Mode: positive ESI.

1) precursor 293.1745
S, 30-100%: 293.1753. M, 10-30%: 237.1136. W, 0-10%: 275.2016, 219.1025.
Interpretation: C17H25O4+; most likely C17H24O4 as [M+H]+. No structure assigned. RT = 290 s.
Peak formulas, by exact mass: 219.1025: C13H15O3+ loss of C4H10O; 237.1136: C13H17O4+ loss of C4H8; 293.1753: C17H25O4+ (precursor)
Chance of each structure for C17H24O4 [M+H]+: CCC(C)C(=O)c1c(OC)cc(O)c(CC=C(C)C)c1O, p=12%; CCC(C)C(=O)c1c(OC)cc2c(c1O)CCC(C)(C)O2, p=4%; CC(C)CCC(=O)c1c(O)cc2c(c1O)CCC(C)(C)O2, p=4%; not listed, p=80%

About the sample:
Acquired on: Q Exactive
Preparation in this study: Mouse whole brain chloroform lipid extract diluted 3x; reverse phase LC, Q Exactive, positive electrospray, MS/MS with inclusion list at several collision energies.
Material: lipid standard mix
Run type: standard
Data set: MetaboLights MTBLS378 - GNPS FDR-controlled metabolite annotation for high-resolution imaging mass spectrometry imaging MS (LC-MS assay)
